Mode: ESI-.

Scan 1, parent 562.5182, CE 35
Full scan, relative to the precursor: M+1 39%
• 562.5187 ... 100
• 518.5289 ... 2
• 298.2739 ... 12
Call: Ion formula probably C36H68NO3-. (p = 0.77). Observed at 4.7 min.
Assigned peaks: 298.2739 C18H36NO2-; 518.5289 C35H68NO- (CO2 lost); 562.5187 C36H68NO3- (precursor)

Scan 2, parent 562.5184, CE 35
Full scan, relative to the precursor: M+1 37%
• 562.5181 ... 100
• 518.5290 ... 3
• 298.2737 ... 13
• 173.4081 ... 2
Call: Ion formula probably C36H68NO3-. (p = 0.77). Observed at 4.7 min.
Assigned peaks: 298.2737 C18H36NO2-; 518.5290 C35H68NO- (CO2 lost); 562.5181 C36H68NO3- (precursor)

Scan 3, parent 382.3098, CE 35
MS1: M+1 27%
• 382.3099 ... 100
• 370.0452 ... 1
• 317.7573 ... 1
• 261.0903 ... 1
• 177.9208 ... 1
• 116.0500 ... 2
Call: Ion formula probably C26H40NO-. A better scan would help confirm this. Observed at 4.7 min.

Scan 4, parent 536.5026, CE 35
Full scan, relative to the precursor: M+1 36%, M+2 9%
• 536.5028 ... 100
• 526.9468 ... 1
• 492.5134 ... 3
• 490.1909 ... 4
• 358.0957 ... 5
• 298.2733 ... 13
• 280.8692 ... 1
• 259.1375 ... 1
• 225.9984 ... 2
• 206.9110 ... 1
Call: Ion C34H66NO3-, likely [M-H]- of C34H67NO3; structure open. (p = 0.75). Observed at 4.5 min.
Assigned peaks: 298.2733 C18H36NO2-; 492.5134 C33H66NO- (CO2 lost); 536.5028 C34H66NO3- (precursor)

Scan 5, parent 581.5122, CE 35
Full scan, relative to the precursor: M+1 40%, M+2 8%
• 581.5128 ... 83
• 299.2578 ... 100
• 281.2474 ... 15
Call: Ion formula probably C36H69O5-. Likely class: Fatty Acyls. (p = 0.65). Observed at 4.6 min.
Assigned peaks: 281.2474 C18H33O2-; 299.2578 C18H35O3-; 581.5128 C36H69O5- (precursor)

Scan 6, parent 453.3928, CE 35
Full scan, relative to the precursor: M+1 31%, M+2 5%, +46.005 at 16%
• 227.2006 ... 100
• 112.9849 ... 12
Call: Candidate ion formulas, none certain: C28H53O4-, score 0.51. The first would be C28H54O4 as [M-H]-. Observed at 4.6 min.

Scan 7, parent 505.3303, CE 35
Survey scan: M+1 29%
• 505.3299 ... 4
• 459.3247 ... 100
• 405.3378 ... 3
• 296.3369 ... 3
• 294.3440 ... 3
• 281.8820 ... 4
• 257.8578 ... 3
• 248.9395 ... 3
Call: The ion is C33H45O4-. A better scan would help confirm this. (p = 0.94). Observed at 4.7 min.
Assigned peaks: 459.3247 C32H43O2- (CH2O2 lost); 505.3299 C33H45O4- (precursor)

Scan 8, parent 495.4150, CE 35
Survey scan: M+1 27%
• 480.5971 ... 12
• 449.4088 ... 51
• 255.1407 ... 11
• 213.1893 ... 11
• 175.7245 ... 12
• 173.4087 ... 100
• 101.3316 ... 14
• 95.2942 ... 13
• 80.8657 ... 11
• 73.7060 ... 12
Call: Ion formula probably C29H55N2O4-. Much of the strong signal is not assigned to this ion. Observed at 4.5 min.

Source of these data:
Sample origin: Homo sapiens
Acquired on: Obitrap ID-X Tribrid
Study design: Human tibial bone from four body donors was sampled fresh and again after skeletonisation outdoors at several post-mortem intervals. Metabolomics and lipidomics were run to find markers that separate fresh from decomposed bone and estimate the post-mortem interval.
Sample metadata: clinical group: deceased body donor; material: tibial bone; method: HILIC, negative ESI, metabolomics; time: 872 days post-mortem; decomposition stage: Skeletonised
Project: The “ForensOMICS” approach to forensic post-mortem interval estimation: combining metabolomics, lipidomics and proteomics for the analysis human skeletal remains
